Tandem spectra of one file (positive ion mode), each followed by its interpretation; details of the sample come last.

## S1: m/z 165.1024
strong (>30%): 165.1023 [C9H13N2O+ (precursor)] 142.9667 136.0757 [C8H10NO+ loss of CH3N] 120.0808 [C8H10N+ loss of CH3NO]
medium (5-30%): 141.9793 137.0790 91.0538 [C7H7+ loss of C2H6N2O]
weak (<5%): 148.0871 109.0642 [C7H9O+ loss of C2H4N2] 100.0244 93.9098 83.0604 [C4H7N2+ loss of C5H6O]
Interpretation: Ion formula probably C9H13N2O+. (p = 0.87). tR 171 s.
Ranked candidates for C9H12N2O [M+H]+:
NC(=O)C(N)Cc1ccccc1 21%
Kynuramine, NCCC(=O)c1ccccc1N 5%
none of these 74%

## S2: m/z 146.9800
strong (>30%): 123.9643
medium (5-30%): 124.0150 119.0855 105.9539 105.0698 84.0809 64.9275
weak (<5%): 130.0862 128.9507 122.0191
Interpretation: Likely inorganic or metal-containing ion. (p = 0.80). tR 192 s.

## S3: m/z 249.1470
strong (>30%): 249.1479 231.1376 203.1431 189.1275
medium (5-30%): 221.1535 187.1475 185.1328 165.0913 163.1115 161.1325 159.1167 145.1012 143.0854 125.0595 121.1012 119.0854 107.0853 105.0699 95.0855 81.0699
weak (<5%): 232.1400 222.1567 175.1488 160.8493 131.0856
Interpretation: Neutral losses: H2O to 231.1376. Low-mass fragments fit 165.0913 C10H13O2+, 163.1115 C11H15O+, 161.1325 C12H17+, 159.1167 C12H15+, 145.1012 C11H13+, 143.0854 C11H11+, 131.0856 C10H11+, 125.0595 C7H9O2+, 121.1012 C9H13+, 119.0854 C9H11+, 107.0853 C8H11+, 105.0699 C8H9+, 95.0855 C7H11+, 81.0699 C6H9+. tR 177 s.

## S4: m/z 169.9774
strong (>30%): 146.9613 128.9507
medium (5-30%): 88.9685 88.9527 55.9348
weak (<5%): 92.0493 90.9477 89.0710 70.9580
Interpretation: Likely inorganic or metal-containing ion. (p = 0.80). tR 180 s.

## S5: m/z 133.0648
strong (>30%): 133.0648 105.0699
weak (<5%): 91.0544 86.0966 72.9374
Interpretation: Neutral losses: CO to 105.0699, C2H2O to 91.0544. Low-mass fragments fit 105.0699 C8H9+, 91.0544 C7H7+, 86.0966 C5H12N+. tR 196 s.

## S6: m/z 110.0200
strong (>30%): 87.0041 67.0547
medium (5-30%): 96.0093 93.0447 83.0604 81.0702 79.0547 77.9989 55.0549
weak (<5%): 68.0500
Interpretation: Reads as magnesium adduct ion (MgC2H4N3O+). This scan alone may not settle the call. (p = 0.90). tR 185 s.

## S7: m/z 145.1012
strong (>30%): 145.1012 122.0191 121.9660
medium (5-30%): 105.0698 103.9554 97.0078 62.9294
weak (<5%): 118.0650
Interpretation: The ion is C11H13+. Possibly formed in the source. Much of the strong signal is not assigned to this ion. tR 179 s.

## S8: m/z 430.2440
strong (>30%): 430.2430 [C21H36NO8+ (precursor)] 216.1230 [C10H18NO4+] 159.0653 [C7H11O4+ (*CCOC(=O)CCC(=O)OC)] 123.1168 [C9H15+]
medium (5-30%): 420.8249 399.0150 389.2332 115.0393 [C5H7O3+ (*C(=O)CCC(=O)OC)] 102.0913 [C5H12NO+] 99.0442 [C5H7O2+] 95.0476 91.0963 86.0965 [C5H12N+] 84.0808 [C5H10N+ tetrahydropyridinium (piperidine type)] 81.0701 [C6H9+]
weak (<5%): 94.0544 74.0231 [C2H4NO2+] 63.9715
Interpretation: [M+H]+ of C21H35NO8, probably COC(=O)CCC(=O)OCCN1C(C)(C)CC(OC(=O)CCC(=O)OC)CC1(C)C. (p = 0.75). tR 187 s.
Ranked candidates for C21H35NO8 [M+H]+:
COC(=O)CCC(=O)OCCN1C(C)(C)CC(OC(=O)CCC(=O)OC)CC1(C)C 75%
none of these 25%

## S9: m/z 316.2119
strong (>30%): 316.2124 [C16H30NO5+ (precursor)] 130.0864 [C6H12NO2+] 112.0756 [C6H10NO+] 84.0809 [C5H10N+]
medium (5-30%): 101.0598 [C5H9O2+]
Interpretation: C16H30NO5+; most likely C16H29NO5 as [M+H]+. No structure assigned. (p = 0.73). tR 171 s.

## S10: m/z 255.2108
strong (>30%): 255.2099 [C19H27+ (precursor)]
medium (5-30%): 250.9382 219.0156 173.1320 [C13H17+ loss of C6H10] 159.1165 [C12H15+ loss of C7H12] 132.9394 107.0853 [C8H11+] 100.8648 83.0855 [C6H11+] 63.9801
Interpretation: Ion formula probably C19H27+. (p = 0.68). tR 174 s.

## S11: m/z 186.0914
strong (>30%): 186.0912 [C12H12NO+ (precursor)]
medium (5-30%): 168.0806 [C12H10N+ loss of H2O] 144.0809 [C10H10N+ loss of C2H2O] 84.9599
weak (<5%): 159.0802 [C11H11O+ loss of HCN] 157.1006 145.0646 [C10H9O+ loss of C2H3N] 100.0214 88.0216 67.9519
Interpretation: C12H12NO+; most likely C12H11NO as [M+H]+. No structure assigned. (p = 0.88). tR 197 s.
Ranked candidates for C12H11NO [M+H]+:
N-acetyl-2-naphthylamine, CC(=O)Nc1ccc2ccccc2c1 6%
N-naphthalen-1-ylacetamide, CC(=O)Nc1cccc2ccccc12 5%
none of these 89%

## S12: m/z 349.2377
strong (>30%): 349.2392 [C21H33O4+ (precursor)]
medium (5-30%): 313.2164 [C21H29O2+ loss of 2 H2O] 277.1949 [C21H25+ loss of H8O4] 267.2101 [C20H27+ loss of CH6O4] 159.1171 [C12H15+] 147.1170 [C11H15+] 145.1011 [C11H13+] 133.1011 [C10H13+] 131.0850 [C10H11+] 123.0804 [C8H11O+] 105.0695 [C8H9+] 95.0856 [C7H11+] 93.0695 [C7H9+] 81.0700 [C6H9+]
weak (<5%): 335.2333 295.2047 [C21H27O+ loss of 3 H2O] 251.1804 188.9032 185.1307 175.1131 171.1158 [C13H15+] 119.0857 [C9H11+] 79.0548 [C6H7+]
Interpretation: [M+H]+ of C21H32O4; a weak lead is Alfadolone, CC12CC(=O)C3C(CCC4CC(O)CCC43C)C1CCC2C(=O)CO or something close to it. Likely class: Steroids and steroid derivatives. (p = 0.51). tR 176 s.
Ranked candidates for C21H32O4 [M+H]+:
Alfadolone, CC12CC(=O)C3C(CCC4CC(O)CCC43C)C1CCC2C(=O)CO 13%
CC(=O)C1(O)CCC2C3CCC4CC(O)CCC4(C)C3C(=O)CC21C 8%
none of these 79%

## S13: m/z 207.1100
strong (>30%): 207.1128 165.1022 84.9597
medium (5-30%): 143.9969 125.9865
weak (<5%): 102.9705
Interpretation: C11H15N2O2+; most likely C11H14N2O2 as [M+H]+. No structure assigned. tR 171 s.

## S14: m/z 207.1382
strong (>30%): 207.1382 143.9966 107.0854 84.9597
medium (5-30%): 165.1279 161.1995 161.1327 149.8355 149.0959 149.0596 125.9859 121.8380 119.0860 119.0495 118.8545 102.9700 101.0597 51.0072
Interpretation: Ion formula probably C13H19O2+. Much of the strong signal is not assigned to this ion. tR 191 s.

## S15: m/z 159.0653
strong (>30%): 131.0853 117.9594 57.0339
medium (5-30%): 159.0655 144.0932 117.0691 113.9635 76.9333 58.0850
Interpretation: Ion formula probably C7H11O4+. This scan alone may not settle the call. tR 180 s.

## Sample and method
Sample origin: Rattus
Acquired on: Q Exactive
Preparation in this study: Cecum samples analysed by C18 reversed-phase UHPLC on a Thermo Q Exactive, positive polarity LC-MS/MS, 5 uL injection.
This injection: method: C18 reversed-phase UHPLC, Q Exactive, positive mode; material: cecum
Title: SEED - Rat Cecum
